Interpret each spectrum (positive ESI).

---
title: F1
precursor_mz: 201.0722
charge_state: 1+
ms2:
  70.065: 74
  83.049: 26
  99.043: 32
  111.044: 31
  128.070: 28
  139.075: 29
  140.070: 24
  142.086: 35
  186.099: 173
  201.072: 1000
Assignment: Small ions: 128.070 C6H10NO2+. Formula: undetermined. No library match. It comes off at 0.7 min.

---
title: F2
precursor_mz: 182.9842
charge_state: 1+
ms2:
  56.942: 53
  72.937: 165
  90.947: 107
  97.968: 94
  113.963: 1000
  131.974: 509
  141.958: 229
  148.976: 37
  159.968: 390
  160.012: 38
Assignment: Reads as inorganic or metal-containing ion. It comes off at 0.8 min.

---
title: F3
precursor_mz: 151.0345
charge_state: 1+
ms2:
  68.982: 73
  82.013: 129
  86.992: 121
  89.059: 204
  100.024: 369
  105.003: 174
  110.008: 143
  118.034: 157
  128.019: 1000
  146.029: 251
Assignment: Probably not a sample metabolite as such: magnesium adduct ion, MgC5H7N2O2+. It comes off at 0.8 min.

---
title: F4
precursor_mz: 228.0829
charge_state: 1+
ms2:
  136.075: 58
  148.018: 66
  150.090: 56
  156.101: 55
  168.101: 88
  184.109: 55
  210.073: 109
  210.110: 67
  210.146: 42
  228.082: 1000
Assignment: Losses from the precursor: H2O to 210.073. Ion C8H15NNaO5+, likely [M+Na]+ of C8H15NO5; structure open. Another ion of the same compound would help confirm this. It comes off at 0.8 min.

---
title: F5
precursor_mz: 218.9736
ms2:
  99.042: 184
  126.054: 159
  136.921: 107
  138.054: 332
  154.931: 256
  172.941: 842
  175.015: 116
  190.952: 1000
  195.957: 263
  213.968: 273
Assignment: Formula: undetermined. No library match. It comes off at 0.8 min.

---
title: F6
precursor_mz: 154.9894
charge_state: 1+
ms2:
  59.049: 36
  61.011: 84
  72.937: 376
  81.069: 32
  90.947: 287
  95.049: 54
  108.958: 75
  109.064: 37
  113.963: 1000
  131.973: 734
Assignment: Reads as inorganic or metal-containing ion. It comes off at 0.8 min.

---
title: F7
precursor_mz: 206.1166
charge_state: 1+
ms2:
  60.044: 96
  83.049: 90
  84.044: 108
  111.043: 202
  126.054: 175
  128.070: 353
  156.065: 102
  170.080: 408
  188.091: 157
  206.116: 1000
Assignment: Losses from the precursor: C6H6 to 128.070. Ion formula C12H16NO2+; adduct and structure open. It comes off at 0.8 min.

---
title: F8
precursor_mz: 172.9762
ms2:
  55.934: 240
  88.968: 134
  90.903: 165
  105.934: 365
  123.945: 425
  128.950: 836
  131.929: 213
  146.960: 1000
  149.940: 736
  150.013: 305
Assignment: Reads as inorganic or metal-containing ion. It comes off at 0.8 min.

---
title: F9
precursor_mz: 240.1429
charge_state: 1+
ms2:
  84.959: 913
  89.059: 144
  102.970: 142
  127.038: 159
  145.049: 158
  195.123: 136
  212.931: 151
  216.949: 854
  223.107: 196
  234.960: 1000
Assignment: Best ion formula, uncertain: C9H22NO6+. This spectrum alone may not be enough to confirm it. It comes off at 0.9 min.

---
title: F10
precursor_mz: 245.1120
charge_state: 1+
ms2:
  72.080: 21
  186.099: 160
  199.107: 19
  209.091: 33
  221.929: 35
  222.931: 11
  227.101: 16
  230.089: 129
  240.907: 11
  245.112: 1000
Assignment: Losses from the precursor: 2 H2O to 209.091, CH2O2 to 199.107. Peaks explained: 209.091 C10H13N2O3+, 199.107 C9H15N2O3+, 72.080 C4H10N+. Likely Palythine, COC1=C(NCC(=O)O)CC(O)(CO)CC1=N (C10H16N2O5, [M+H]+). Likely class: Carboxylic acids and derivatives. It comes off at 0.9 min.
Ranked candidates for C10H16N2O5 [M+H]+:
Palythine, COC1=C(NCC(=O)O)CC(O)(CO)CC1=N (0.76)
not listed (0.24)

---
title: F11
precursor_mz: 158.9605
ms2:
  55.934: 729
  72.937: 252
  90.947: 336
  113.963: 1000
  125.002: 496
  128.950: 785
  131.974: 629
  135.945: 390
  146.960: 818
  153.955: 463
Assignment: Reads as inorganic or metal-containing ion. It comes off at 0.9 min.

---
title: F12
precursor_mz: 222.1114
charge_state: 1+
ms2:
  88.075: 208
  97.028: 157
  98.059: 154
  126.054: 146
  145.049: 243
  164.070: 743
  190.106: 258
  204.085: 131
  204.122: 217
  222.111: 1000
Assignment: Best ion formula, uncertain: C12H16NO3+. It comes off at 0.9 min.

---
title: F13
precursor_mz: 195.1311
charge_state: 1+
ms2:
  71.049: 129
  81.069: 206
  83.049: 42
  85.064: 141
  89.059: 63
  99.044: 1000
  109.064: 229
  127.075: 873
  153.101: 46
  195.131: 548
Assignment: Formula: undetermined. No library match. It comes off at 0.9 min.

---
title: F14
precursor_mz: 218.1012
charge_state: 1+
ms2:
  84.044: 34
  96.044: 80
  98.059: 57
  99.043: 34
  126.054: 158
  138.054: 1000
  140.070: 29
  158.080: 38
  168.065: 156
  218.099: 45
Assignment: [M+H-H2O]+ of C9H17NO6; a weak lead is COC1C(CO)OC(O)C(NC(C)=O)C1O or something close to it. It comes off at 1.0 min.
Ranked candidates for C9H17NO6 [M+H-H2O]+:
COC1C(CO)OC(O)C(NC(C)=O)C1O (0.16)
COC1C(O)C(CO)OC(O)C1NC(C)=O (0.16)
COCC1OC(O)C(NC(C)=O)C(O)C1O (0.09)
Methyl 2-acetamido-2-deoxy-glucopyranoside, COC1OC(CO)C(O)C(O)C1NC(C)=O (0.07)
not listed (0.52)

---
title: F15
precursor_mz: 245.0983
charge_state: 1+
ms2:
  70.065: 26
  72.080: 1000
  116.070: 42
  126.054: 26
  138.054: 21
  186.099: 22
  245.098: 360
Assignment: Formula: undetermined. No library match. It comes off at 1.0 min.

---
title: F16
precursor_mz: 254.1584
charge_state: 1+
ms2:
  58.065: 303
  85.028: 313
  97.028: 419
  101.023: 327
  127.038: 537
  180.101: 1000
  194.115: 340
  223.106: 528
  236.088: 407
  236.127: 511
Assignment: Best ion formula, uncertain: C10H24NO6+. It comes off at 1.0 min.

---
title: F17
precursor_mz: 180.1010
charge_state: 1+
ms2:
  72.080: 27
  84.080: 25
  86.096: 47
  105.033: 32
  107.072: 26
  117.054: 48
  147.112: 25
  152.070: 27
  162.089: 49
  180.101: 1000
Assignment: Losses from the precursor: C2H4 to 152.070. Ion C10H14NO2+, likely [M+H]+ of C10H13NO2; structure open. It comes off at 1.0 min.

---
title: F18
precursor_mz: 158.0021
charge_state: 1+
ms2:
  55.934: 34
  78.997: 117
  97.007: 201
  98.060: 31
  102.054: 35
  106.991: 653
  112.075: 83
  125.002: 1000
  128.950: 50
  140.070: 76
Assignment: Formula: undetermined. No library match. It comes off at 1.0 min.

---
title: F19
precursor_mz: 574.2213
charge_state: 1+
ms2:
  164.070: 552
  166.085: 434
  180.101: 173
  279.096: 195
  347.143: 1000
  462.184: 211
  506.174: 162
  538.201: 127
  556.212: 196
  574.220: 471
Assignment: Losses from the precursor: H2O to 556.212, 2 H2O to 538.201. Small ions: 166.085 C9H12NO2+. Ranked ion formulas (unconfirmed): C24H36N3O13+, score 0.47. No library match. It comes off at 1.1 min.

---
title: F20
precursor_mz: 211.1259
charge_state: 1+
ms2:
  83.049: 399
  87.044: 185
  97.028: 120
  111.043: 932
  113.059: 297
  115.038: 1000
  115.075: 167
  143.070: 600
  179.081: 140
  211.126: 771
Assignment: Formula: undetermined. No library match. It comes off at 1.1 min.

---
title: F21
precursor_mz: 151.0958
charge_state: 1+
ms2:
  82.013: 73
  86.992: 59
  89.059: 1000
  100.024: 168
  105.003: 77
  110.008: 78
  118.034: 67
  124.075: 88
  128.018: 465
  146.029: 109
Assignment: [M+H]+ of C6H14O4; a weak lead is Triethylene glycol, OCCOCCOCCO or something close to it. Likely class: Organooxygen compounds. It comes off at 1.1 min.
Ranked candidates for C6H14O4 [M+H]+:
Triethylene glycol, OCCOCCOCCO (0.47)
not listed (0.53)

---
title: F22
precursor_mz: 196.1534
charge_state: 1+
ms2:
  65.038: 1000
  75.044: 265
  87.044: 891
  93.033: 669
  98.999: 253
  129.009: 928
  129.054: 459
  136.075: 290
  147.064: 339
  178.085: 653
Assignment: Best ion formula, uncertain: C8H22NO4+. This spectrum alone may not be enough to confirm it. It comes off at 1.1 min.

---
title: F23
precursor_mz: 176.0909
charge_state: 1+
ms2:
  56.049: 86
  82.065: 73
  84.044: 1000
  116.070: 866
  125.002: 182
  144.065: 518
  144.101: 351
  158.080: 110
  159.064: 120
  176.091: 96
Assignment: Losses from the precursor: NH3 to 159.064, H2O to 158.080, CH4O to 144.065, C2H4O2 to 116.070. Fragments: 159.064 C7H11O4+, 144.065 C6H10NO3+, 116.070 C5H10NO2+, 84.044 C4H6NO+. [M+H]+ of C7H13NO4; best candidate, uncertain: dimethyl 2-aminopentanedioate, COC(=O)CCC(N)C(=O)OC. It comes off at 1.1 min.
Ranked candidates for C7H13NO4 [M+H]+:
dimethyl 2-aminopentanedioate, COC(=O)CCC(N)C(=O)OC (0.68)
not listed (0.32)

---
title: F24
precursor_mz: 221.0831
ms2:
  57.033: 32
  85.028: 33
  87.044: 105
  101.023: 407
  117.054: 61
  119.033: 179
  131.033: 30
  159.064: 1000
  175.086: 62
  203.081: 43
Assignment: Ion C9H17O4S+, likely [M]+ of C9H17O4S; structure open. It comes off at 1.1 min.
Ranked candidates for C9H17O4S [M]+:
COC(=O)CC(=O)OCCC[S+](C)C (in silico) (0.12)
not listed (0.88)

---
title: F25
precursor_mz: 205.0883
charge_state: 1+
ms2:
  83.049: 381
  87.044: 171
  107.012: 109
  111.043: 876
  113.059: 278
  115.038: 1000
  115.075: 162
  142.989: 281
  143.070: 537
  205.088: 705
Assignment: Best ion formula, uncertain: C9H17O3S+. It comes off at 1.1 min.
Ranked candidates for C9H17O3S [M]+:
COC(=O)CCC(=O)CC[S+](C)C (in silico) (0.14)
not listed (0.86)

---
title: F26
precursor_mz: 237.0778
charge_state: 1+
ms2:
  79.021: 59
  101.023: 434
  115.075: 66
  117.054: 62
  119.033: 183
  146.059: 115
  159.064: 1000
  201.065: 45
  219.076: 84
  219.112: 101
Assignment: Small ions: 159.064 C7H11O4+, 119.033 C4H7O4+, 117.054 C5H9O3+, 115.075 C6H11O2+, 101.023 C4H5O3+. Ranked ion formulas (unconfirmed): C9H17O5S+, score 0.47. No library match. It comes off at 1.2 min.

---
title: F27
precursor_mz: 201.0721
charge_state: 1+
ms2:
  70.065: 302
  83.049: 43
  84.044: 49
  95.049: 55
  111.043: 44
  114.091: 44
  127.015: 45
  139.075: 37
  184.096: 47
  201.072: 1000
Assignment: Formula: undetermined. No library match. It comes off at 1.2 min.

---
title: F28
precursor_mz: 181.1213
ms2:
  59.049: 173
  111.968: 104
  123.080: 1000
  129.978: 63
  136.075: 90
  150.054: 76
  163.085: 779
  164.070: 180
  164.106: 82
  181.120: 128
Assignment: Ion C11H17O2+, likely [M+H]+ of C11H16O2; structure open. It comes off at 1.2 min.

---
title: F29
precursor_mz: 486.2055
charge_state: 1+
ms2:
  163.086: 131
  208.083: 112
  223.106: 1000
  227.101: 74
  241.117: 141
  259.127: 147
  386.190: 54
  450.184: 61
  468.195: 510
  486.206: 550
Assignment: Losses from the precursor: H2O to 468.195. Best ion formula, uncertain: C21H32N3O10+. It comes off at 1.2 min.

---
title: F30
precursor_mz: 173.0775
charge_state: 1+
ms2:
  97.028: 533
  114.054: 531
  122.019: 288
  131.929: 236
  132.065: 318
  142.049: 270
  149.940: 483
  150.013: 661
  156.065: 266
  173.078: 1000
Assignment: Small ions: 142.049 C6H8NO3+, 132.065 C5H10NO3+, 114.054 C5H8NO2+, 97.028 C5H5O2+. Formula: undetermined. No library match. It comes off at 1.2 min.

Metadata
Listed for the study as a whole: environmental samples, Synechococcus
Instrument: Q Exactive Plus
Preparation in this study: Solid-phase extraction (PPL) of marine DOM; reversed-phase LC-MS/MS, positive mode, Q Exactive Plus.
This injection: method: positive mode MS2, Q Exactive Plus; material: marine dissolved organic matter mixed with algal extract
Title: DOM Inter-Laboratory-LCMS-2021-Lab030
